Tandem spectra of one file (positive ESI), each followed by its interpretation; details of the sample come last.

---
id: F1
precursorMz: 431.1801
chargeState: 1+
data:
  55.0546: 49  # C4H7+
  61.0400: 53
  83.0856: 114  # C6H11+
  95.0854: 49  # C7H11+
  121.1010: 55  # C9H13+
  126.0912: 160  # C7H12NO+
  174.0911: 49  # C11H12NO+
  177.1636: 75  # C13H21+
  246.0757: 203  # C13H12NO4+
  306.0962: 1000  # C15H16NO6+
  307.0993: 72
Likely formula C22H26N2O7 ([M+H]+, ion C22H27N2O7+). Elutes at 217 s.

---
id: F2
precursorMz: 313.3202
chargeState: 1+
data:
  268.2630: 1000  # C17H34NO+ loss of C2H7N
  269.2661: 111
  313.3204: 549  # precursor
Likely N-[3-(dimethylamino)propyl]tetradecanamide, CCCCCCCCCCCCCC(=O)NCCCN(C)C or a close isomer (C19H40N2O, [M+H]+). Likely class: Fatty Acyls. Elutes at 336 s.
Ranked candidates for C19H40N2O [M+H]+: N-[3-(dimethylamino)propyl]tetradecanamide, CCCCCCCCCCCCCC(=O)NCCCN(C)C: 81%; none of these: 19%

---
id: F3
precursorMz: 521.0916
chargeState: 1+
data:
  330.0362: 132  # C16H10O8+•
  345.0603: 1000  # C17H13O8+
  346.0637: 71
  521.0920: 114  # precursor
[M+H]+ of C23H20O14; a weak lead is COc1c(-c2ccc(OC3OC(C(=O)O)C(O)C(O)C3O)c(O)c2)oc2cc3c(c(O)c2c1=O)OCO3 or something close to it. Likely class: Flavonoids. Elutes at 236 s.
Ranked candidates for C23H20O14 [M+H]+: COc1c(-c2ccc(OC3OC(C(=O)O)C(O)C(O)C3O)c(O)c2)oc2cc3c(c(O)c2c1=O)OCO3: 24%; none of these: 76%

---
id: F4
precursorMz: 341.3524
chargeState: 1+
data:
  296.2939: 1000  # C19H38NO+ loss of C2H7N
  297.2973: 106
  341.3524: 640  # precursor
Likely N-[3-(dimethylamino)propyl]hexadecanamide, CCCCCCCCCCCCCCCC(=O)NCCCN(C)C or a close isomer (C21H44N2O, [M+H]+). Elutes at 373 s.
Ranked candidates for C21H44N2O [M+H]+: N-[3-(dimethylamino)propyl]hexadecanamide, CCCCCCCCCCCCCCCC(=O)NCCCN(C)C: 71%; none of these: 29%

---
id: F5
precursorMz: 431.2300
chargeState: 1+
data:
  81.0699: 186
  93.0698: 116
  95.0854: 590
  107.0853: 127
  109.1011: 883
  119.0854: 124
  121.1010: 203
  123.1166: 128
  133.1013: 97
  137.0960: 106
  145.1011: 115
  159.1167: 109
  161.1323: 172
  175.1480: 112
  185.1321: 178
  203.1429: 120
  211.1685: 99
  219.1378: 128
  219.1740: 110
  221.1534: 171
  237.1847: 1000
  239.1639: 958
Low-mass fragments fit 161.1323 C12H17+, 159.1167 C12H15+, 145.1011 C11H13+, 137.0960 C9H13O+, 133.1013 C10H13+, 123.1166 C9H15+, 121.1010 C9H13+, 119.0854 C9H11+, 109.1011 C8H13+, 107.0853 C8H11+, 95.0854 C7H11+, 93.0698 C7H9+, 81.0699 C6H9+. No confident formula. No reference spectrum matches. Elutes at 241 s.

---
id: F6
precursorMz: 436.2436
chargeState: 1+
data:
  61.0400: 241
  114.0663: 181  # C4H8N3O+
  144.0653: 417  # C6H10NO3+
  147.1168: 204  # C11H15+
  164.1068: 770  # C10H14NO+
  165.1274: 319  # C11H17O+
  166.0861: 1000  # C9H12NO2+
  180.1015: 640  # C10H14NO2+
  181.1055: 319
  182.1070: 179
  183.1378: 201  # C11H19O2+
  201.1485: 177  # C11H21O3+
  202.0858: 186  # C12H12NO2+
  206.1173: 244  # C12H16NO2+
  220.0966: 330  # C12H14NO3+
  224.1282: 737  # C12H18NO3+
  280.1175: 398  # C14H18NO5+
  289.1906: 197  # C17H25N2O2+
  349.2122: 550  # C19H29N2O4+ loss of C3H5NO2
  387.1912: 181  # C21H27N2O5+ loss of CH7NO
  405.2012: 328  # C21H29N2O6+ loss of CH5N
  436.2418: 335  # precursor
Ion formula probably C22H34N3O6+. Elutes at 208 s.

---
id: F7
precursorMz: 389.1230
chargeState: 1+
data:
  81.0700: 141  # C6H9+
  85.0283: 111  # C4H5O2+
  93.0699: 95  # C7H9+
  95.0853: 94  # C7H11+
  107.0856: 61  # C8H11+
  114.0660: 53
  119.0854: 43  # C9H11+
  121.1009: 51  # C9H13+
  130.0497: 69
  133.1012: 69  # C10H13+
  135.1165: 224  # C10H15+
  149.1326: 112
  159.1162: 67  # C12H15+
  177.1273: 164  # C12H17O+
  177.1636: 43
  195.1377: 250
  211.1233: 41
  213.0909: 1000  # C14H13O2+
  213.1487: 47
  214.0933: 65
  226.1461: 317
  227.1491: 76
Ion formula probably C20H21O8+. The call may need more than this one scan. Elutes at 210 s.

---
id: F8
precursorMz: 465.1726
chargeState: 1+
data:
  76.0394: 242
  95.0853: 217  # C7H11+
  114.0662: 311
  147.1165: 200  # C11H15+
  199.1481: 163  # C15H19+
  209.1318: 168  # C16H17+
  213.1635: 212  # C16H21+
  243.1381: 335  # C16H19O2+
  271.1687: 278  # C18H23O2+
  289.1044: 287  # C14H18NaO5+
  289.1404: 1000  # C15H22NaO4+
  289.1786: 683  # C18H25O3+
  307.2413: 402
  317.2260: 229
  335.2365: 631
  336.2411: 225
  353.2469: 709
  354.2503: 345
  371.2557: 158
  410.2679: 159
  428.2796: 248
  446.2902: 294
Likely formula C21H30O10 ([M+Na]+, ion C21H30NaO10+). Elutes at 252 s.

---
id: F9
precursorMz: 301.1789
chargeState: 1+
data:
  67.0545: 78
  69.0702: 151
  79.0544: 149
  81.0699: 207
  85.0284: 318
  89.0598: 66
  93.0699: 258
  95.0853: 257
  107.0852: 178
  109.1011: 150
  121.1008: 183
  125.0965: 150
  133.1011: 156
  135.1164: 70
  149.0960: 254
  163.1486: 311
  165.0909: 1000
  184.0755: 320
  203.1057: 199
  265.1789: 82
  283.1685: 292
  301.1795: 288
Mass differences fit H2O to 283.1685. Low-mass fragments fit 163.1486 C12H19+, 149.0960 C10H13O+, 135.1164 C10H15+, 133.1011 C10H13+, 125.0965 C8H13O+, 121.1008 C9H13+, 109.1011 C8H13+, 107.0852 C8H11+, 95.0853 C7H11+, 93.0699 C7H9+, 89.0598 C4H9O2+, 85.0284 C4H5O2+, 81.0699 C6H9+, 79.0544 C6H7+, 69.0702 C5H9+, 67.0545 C5H7+. No confident formula. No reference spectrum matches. Elutes at 295 s.

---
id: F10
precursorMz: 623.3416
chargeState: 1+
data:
  60.0770: 45
  67.0544: 42  # C5H7+
  75.9250: 55
  126.0220: 314
  141.0180: 56  # C6H5O4+
  147.1165: 218  # C11H15+
  159.1166: 58  # C12H15+
  161.1320: 90  # C12H17+
  173.1333: 94
  255.2106: 1000  # C19H27+
  273.2202: 355  # C19H29O+
  301.1168: 63
  308.1006: 53
  308.1733: 65
  323.2740: 61  # C24H35+
  449.2538: 100  # C25H37O7+
  466.2997: 386
Likely formula C33H50O11 ([M+H]+, ion C33H51O11+). Elutes at 326 s.

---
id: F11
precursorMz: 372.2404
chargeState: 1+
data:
  57.0703: 114  # C4H9+
  71.0858: 106  # C5H11+
  85.1014: 80  # C6H13+
  89.0597: 420  # C4H9O2+
  107.0702: 1000  # C4H11O3+
  275.2578: 246  # C16H35O3+ loss of H3NO3S
[M+NH4]+ of C16H34O6S; a weak lead is 2-(2-dodecoxyethoxy)ethyl hydrogen sulfate, CCCCCCCCCCCCOCCOCCOS(=O)(=O)O or something close to it. Likely class: Organic sulfuric acids and derivatives. Elutes at 375 s.
Ranked candidates for C16H34O6S [M+NH4]+: 2-(2-dodecoxyethoxy)ethyl hydrogen sulfate, CCCCCCCCCCCCOCCOCCOS(=O)(=O)O: 64%; none of these: 36%

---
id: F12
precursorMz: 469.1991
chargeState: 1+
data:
  90.9597: 60
  94.1011: 46
  117.9315: 49
  265.7015: 53
  287.1894: 569
  349.0927: 48
  349.1344: 448  # C23H22ClO+
  352.2260: 51  # C23H30NO2+
  367.1465: 1000  # C23H24ClO2+
  368.1454: 77
  385.1556: 64  # C23H26ClO3+ loss of C2H4N4
  409.1667: 503  # C24H26ClN2O2+ loss of CH4N2O
Ion formula probably C25H30ClN4O3+. Elutes at 365 s.

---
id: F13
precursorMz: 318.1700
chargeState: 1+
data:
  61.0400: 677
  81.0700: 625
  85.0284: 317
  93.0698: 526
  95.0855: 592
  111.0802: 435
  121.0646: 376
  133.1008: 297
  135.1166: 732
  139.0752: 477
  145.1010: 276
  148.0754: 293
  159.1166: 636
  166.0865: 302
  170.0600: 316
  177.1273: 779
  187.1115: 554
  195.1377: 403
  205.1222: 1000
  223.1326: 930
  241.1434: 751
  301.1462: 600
Tentative formulas, best first: C18H24NO4+ 0.89. Assuming C18H24NO4+: main product ions: 241.1434 C13H21O4+, 223.1326 C13H19O3+, 205.1222 C13H17O2+, 195.1377 C12H19O2+, 187.1115 C13H15O+, 177.1273 C12H17O+, 170.0600 C11H8NO+, 166.0865 C9H12NO2+, 159.1166 C12H15+, 145.1010 C11H13+, 139.0752 C8H11O2+, 135.1166 C10H15+, 133.1008 C10H13+, 121.0646 C8H9O+, 111.0802 C7H11O+, 95.0855 C7H11+, 93.0698 C7H9+, 85.0284 C4H5O2+, 81.0700 C6H9+. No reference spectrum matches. Elutes at 212 s.

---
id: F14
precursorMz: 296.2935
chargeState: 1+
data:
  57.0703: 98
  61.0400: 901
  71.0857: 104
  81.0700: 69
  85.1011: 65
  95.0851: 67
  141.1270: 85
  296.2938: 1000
Low-mass fragments fit 95.0851 C7H11+, 85.1011 C6H13+, 81.0700 C6H9+, 71.0857 C5H11+, 57.0703 C4H9+. No confident formula. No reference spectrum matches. Elutes at 374 s.

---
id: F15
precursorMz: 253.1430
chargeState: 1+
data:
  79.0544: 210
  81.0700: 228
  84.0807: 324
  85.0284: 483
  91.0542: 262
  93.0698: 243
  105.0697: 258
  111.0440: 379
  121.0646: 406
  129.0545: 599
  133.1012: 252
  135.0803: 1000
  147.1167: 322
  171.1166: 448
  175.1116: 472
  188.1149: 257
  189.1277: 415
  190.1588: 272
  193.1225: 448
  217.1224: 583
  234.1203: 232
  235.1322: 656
Mass differences fit H2O to 235.1322, 2 H2O to 217.1224, C2H4O2 to 193.1225, CH2O2 + H2O to 189.1277. Low-mass fragments fit 147.1167 C11H15+, 135.0803 C9H11O+, 133.1012 C10H13+, 129.0545 C6H9O3+, 121.0646 C8H9O+, 111.0440 C6H7O2+, 105.0697 C8H9+, 93.0698 C7H9+, 91.0542 C7H7+, 85.0284 C4H5O2+, 84.0807 C5H10N+, 81.0700 C6H9+, 79.0544 C6H7+. No confident formula. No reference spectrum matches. Elutes at 237 s.

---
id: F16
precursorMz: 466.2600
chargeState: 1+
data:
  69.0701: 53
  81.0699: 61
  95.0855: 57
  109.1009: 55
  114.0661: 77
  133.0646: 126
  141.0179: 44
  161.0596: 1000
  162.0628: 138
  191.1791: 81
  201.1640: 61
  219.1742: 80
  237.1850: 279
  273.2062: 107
Low-mass fragments fit 114.0661 C4H8N3O+, 109.1009 C8H13+, 95.0855 C7H11+, 81.0699 C6H9+, 69.0701 C5H9+. No confident formula. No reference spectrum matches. Elutes at 287 s.

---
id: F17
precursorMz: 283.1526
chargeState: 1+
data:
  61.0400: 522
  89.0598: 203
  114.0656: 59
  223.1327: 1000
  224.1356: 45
Mass differences fit C2H4O2 to 223.1327. Low-mass fragments fit 114.0656 C4H8N3O+, 89.0598 C4H9O2+. No confident formula. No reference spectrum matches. Elutes at 356 s.

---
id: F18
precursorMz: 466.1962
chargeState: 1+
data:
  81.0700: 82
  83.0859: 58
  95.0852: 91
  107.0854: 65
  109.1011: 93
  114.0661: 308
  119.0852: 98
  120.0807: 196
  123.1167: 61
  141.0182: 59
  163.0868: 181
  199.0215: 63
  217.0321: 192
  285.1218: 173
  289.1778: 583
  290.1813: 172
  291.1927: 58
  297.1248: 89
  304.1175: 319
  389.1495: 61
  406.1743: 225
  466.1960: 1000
Mass differences fit C2H4O2 to 406.1743. Tentative formulas, best first: C25H28N3O6+ 0.87. If right, neutral C25H27N3O6, [M+H]+. Assuming C25H28N3O6+: peaks explained: 406.1743 C23H24N3O4+, 389.1495 C23H21N2O4+, 304.1175 C16H18NO5+, 285.1218 C16H17N2O3+, 163.0868 C9H11N2O+, 141.0182 C6H5O4+, 123.1167 C9H15+, 120.0807 C8H10N+, 119.0852 C9H11+, 114.0661 C4H8N3O+, 109.1011 C8H13+, 107.0854 C8H11+, 95.0852 C7H11+, 83.0859 C6H11+, 81.0700 C6H9+. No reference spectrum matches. Elutes at 265 s.

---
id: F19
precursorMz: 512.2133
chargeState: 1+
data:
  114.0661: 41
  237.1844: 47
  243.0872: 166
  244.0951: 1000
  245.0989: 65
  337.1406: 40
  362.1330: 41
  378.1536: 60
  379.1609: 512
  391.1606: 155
No confident formula. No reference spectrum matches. Elutes at 212 s.

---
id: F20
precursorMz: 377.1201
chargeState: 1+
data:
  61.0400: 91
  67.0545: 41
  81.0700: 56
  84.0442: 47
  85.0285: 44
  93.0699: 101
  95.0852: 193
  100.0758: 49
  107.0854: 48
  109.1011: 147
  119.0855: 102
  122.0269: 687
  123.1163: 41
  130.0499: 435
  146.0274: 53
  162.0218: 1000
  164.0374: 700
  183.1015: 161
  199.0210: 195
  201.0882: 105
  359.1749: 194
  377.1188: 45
Mass differences fit C6H8O6 to 201.0882. Low-mass fragments fit 130.0499 C5H8NO3+, 119.0855 C9H11+, 109.1011 C8H13+, 95.0852 C7H11+, 93.0699 C7H9+, 81.0700 C6H9+. No confident formula. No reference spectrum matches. Elutes at 245 s.

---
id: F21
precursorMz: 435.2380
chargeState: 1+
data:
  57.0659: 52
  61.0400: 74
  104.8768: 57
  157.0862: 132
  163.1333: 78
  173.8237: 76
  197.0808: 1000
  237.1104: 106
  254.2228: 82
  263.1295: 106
Low-mass fragments fit 163.1333 C8H19O3+, 157.0862 C8H13O3+. No confident formula. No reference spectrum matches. Elutes at 344 s.

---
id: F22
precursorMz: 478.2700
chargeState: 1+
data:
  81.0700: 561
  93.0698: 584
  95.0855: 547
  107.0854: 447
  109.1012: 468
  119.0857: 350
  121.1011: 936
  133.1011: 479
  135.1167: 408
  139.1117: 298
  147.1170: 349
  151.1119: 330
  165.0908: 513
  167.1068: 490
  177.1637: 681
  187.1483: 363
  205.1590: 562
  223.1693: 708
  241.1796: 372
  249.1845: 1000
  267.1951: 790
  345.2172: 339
Low-mass fragments fit 151.1119 C10H15O+, 147.1170 C11H15+, 139.1117 C9H15O+, 135.1167 C10H15+, 133.1011 C10H13+, 121.1011 C9H13+, 119.0857 C9H11+, 109.1012 C8H13+, 107.0854 C8H11+, 95.0855 C7H11+, 93.0698 C7H9+, 81.0700 C6H9+. Tentative formulas, best first: C26H41NO5P+ 0.18. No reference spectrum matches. Elutes at 256 s.

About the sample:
Organism or sample type: Homo sapiens
MS platform: Q Exactive
Preparation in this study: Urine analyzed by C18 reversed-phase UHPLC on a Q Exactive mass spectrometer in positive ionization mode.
Material: urine
Method: C18 RP-UHPLC positive mode, Q Exactive
Clinical group: healthy
Data set: SEED Grants - - Urine
Tags: GNPS, Urine, SEED Grants, Metabolomics
